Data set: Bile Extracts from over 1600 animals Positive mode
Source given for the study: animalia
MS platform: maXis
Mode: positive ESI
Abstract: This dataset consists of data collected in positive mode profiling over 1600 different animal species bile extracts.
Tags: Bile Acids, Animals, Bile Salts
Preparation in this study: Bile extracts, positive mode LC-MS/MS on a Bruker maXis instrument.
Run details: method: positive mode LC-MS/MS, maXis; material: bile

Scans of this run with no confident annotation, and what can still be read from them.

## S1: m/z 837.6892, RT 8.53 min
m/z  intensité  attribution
146.9783  20.8
158.9590  17.8  C3N2O4P+
184.0716  100.0  C5H15NO4P+
185.0794  6.6
200.9489  10.4
226.9502  42.8
294.8557  6.6
362.9163  21.9
430.9261  6.4
430.9516  7.5
498.9042  9.4
654.6141  19.0
655.5905  8.5
722.4648  6.6
776.5992  11.7
778.6172  27.0  C46H85NO6P+ (C3H9N lost)
780.4942  6.7
780.5517  9.8
Probably SM 44:4;O2, C49H93N2O6P, as [M+H]+. A better scan would help confirm this.

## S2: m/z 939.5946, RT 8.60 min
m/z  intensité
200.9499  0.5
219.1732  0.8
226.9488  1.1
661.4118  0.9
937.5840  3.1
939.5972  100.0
Tentative composition C51H88O13P+. A better scan would help confirm this.

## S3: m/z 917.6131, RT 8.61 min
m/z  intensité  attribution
219.1746  7.0  C15H23O+
259.1636  18.5
415.1710  100.0
416.1745  21.7
471.2373  83.2  C27H35O7+
472.2331  20.4
527.2949  62.5  C31H43O7+
528.3011  23.1
529.3020  7.5
563.2198  20.3
564.2390  6.8
581.2388  22.7  C32H37O10+
619.2924  10.8  C36H43O9+
637.2971  9.1  C36H45O10+
675.3288  8.4
675.3599  10.3
731.4125  18.0  C44H59O9+
732.4085  8.0
[M+H]+ of C56H84O10; best candidate, uncertain: CC(C)(C)c1cc(CCC(=O)OCC(CO)(COC(=O)CCc2cc(C(C)(C)C)c(O)c(C(C)(C)C)c2)COC(=O)CCc2cc(C(C)(C)C)c(O)c(C(C)(C)C)c2)cc(C(C)(C)C)c1O. A better scan would help confirm this.
Structure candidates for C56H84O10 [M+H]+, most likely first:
  CC(C)(C)c1cc(CCC(=O)OCC(CO)(COC(=O)CCc2cc(C(C)(C)C)c(O)c(C(C)(C)C)c2)COC(=O)CCc2cc(C(C)(C)C)c(O)c(C(C)(C)C)c2)cc(C(C)(C)C)c1O: 0.68
  something else: 0.32

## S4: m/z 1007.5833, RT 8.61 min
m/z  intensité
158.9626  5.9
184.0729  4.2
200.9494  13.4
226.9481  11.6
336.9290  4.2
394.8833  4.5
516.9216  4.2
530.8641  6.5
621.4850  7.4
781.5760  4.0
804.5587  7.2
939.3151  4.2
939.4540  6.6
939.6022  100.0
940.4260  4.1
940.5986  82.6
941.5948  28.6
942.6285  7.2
Tentative composition C52H89NaO15P+. Another ion of the same compound would help confirm this.

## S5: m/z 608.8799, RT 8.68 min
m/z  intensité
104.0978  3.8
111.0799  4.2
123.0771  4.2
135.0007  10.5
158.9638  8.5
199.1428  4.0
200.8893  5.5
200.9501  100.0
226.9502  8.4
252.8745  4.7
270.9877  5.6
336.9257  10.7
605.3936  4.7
Reads as inorganic or metal-containing ion.

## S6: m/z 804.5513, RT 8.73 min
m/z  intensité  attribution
146.9800  40.2
158.9653  7.1
184.0721  100.0  C5H15NO4P+
200.9486  23.3
226.9510  32.8
313.2697  9.6
326.8986  6.9
336.9300  6.1
394.8894  5.9
599.4785  6.6  C35H68O5P+
599.5121  8.7
621.4851  30.5
622.4289  6.1
622.4925  20.3
623.4772  7.6
745.4786  20.8  C43H70O8P+ (C3H9N lost)
746.4850  6.3
804.5627  10.6
Probably PC 38:7, C46H78NO8P, as [M+H]+.

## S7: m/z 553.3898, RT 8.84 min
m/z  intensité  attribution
158.9638  5.6
184.8901  4.1
216.9154  5.1
226.9440  6.4
231.1696  4.4  C14H24NaO+
263.1977  9.2
312.1531  5.3
313.1808  100.0
314.1300  4.0
314.1828  14.8
497.2606  4.8
497.2900  4.8
550.6213  9.4
551.6364  5.3
553.3885  17.9  C30H58NaO5S+ (precursor)
Tentative composition C30H58NaO5S+.
Structure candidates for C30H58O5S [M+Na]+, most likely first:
  Didodecyl 3,3'-sulphinylbispropionate, CCCCCCCCCCCCOC(=O)CC[S+]([O-])CCC(=O)OCCCCCCCCCCCC: 0.37
  something else: 0.63

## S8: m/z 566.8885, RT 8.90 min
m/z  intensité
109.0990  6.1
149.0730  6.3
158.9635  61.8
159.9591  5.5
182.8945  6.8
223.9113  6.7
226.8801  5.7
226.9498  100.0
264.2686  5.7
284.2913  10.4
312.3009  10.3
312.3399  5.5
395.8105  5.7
Reads as salt cluster ion (C8O8F12Na5+). A better scan would help confirm this.

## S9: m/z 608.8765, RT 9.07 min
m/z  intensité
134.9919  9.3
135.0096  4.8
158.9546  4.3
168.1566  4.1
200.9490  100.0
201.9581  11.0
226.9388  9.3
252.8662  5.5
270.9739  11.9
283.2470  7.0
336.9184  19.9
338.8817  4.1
Reads as inorganic or metal-containing ion.

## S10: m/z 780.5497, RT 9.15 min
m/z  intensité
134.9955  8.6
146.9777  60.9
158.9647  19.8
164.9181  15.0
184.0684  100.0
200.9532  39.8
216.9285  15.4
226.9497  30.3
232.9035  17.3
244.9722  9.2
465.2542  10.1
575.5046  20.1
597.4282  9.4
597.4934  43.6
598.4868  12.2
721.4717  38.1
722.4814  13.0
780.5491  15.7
Tentative composition C44H79NO8P+. A better scan would help confirm this. Much of the strong signal is not assigned to this ion.

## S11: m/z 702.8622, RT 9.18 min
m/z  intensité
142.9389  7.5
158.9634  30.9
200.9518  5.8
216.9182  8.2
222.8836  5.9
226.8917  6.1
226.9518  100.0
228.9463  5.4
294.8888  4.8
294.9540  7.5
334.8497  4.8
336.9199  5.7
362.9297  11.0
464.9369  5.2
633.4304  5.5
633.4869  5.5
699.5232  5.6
Reads as salt cluster ion (C10O10F15Na6+).

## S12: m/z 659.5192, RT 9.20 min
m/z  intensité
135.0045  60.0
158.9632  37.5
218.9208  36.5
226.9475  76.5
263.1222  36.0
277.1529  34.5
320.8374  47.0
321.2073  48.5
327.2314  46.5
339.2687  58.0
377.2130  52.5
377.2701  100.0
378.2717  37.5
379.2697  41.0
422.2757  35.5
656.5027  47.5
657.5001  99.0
Tentative composition C39H72NaO6+. A better scan would help confirm this.

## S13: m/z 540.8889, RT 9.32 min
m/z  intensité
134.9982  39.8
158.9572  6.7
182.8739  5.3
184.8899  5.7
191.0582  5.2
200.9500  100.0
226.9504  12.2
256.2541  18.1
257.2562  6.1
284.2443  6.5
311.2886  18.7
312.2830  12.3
Reads as inorganic or metal-containing ion.

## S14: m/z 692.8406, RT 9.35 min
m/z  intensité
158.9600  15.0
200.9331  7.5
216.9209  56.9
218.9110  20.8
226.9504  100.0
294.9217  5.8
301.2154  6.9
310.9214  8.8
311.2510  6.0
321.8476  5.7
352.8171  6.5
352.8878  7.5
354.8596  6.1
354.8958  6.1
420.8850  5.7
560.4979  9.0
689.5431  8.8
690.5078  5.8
Reads as inorganic or metal-containing ion.

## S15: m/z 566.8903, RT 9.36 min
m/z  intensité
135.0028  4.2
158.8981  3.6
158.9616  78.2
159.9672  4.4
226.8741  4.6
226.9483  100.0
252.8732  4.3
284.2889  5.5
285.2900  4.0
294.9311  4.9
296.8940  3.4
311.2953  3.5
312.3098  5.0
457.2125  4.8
Reads as inorganic or metal-containing ion.

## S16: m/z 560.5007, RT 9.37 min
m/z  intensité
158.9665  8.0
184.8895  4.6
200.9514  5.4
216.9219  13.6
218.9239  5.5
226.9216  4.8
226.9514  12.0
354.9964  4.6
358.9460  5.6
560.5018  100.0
Reads as inorganic or metal-containing ion. A better scan would help confirm this.

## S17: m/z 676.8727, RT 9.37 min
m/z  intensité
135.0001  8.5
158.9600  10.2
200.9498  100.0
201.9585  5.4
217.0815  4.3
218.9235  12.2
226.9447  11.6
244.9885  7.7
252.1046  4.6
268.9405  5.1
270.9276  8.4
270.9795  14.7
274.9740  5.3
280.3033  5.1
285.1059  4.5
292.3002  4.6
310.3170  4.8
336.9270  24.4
Reads as inorganic or metal-containing ion.

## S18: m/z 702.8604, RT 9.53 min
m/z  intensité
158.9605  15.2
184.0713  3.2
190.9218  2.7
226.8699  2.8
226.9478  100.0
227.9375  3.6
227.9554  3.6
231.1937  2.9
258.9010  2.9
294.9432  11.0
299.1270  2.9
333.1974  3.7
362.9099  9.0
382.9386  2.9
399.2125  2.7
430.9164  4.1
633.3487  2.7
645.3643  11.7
Reads as salt cluster ion (C7H14O21P2Na9+). A better scan would help confirm this.

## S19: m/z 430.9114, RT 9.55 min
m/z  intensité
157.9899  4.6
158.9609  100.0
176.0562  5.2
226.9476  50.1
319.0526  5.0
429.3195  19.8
Reads as inorganic or metal-containing ion.

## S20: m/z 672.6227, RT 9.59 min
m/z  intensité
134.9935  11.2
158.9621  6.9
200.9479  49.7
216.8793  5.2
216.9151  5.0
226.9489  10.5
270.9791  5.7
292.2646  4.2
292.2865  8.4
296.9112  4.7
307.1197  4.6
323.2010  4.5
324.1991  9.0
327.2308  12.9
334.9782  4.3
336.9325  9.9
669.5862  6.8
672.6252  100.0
Reads as inorganic or metal-containing ion. A better scan would help confirm this.

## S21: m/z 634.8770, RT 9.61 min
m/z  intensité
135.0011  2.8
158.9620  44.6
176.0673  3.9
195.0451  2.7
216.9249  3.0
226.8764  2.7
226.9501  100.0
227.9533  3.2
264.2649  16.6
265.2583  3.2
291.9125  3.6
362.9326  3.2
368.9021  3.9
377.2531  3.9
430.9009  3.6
Reads as inorganic or metal-containing ion.

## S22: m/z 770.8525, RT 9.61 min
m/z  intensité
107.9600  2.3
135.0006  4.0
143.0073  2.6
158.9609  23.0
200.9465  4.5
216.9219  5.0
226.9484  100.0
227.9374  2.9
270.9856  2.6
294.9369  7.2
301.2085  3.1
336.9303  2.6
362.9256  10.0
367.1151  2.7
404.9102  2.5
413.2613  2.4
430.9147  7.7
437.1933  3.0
Reads as salt cluster ion (C11H7O18F6Na10+).

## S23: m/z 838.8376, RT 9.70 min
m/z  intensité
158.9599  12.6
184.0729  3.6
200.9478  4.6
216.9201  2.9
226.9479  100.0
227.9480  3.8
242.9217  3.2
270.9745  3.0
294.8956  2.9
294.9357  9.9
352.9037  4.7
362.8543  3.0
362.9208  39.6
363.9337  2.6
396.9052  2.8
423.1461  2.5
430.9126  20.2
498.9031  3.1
Reads as salt cluster ion (C12H8O20F6Na11+).

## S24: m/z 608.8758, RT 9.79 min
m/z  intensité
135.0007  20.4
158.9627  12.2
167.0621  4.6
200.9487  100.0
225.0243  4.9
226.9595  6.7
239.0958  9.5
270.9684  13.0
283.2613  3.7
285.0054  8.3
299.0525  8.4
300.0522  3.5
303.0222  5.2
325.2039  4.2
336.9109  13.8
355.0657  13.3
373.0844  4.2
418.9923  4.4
Reads as inorganic or metal-containing ion. A better scan would help confirm this.

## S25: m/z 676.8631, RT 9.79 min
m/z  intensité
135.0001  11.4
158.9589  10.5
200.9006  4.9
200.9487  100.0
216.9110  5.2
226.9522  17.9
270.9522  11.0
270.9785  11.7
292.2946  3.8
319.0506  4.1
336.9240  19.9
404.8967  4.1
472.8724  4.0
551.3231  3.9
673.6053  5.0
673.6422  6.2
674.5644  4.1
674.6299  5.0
Reads as inorganic or metal-containing ion.
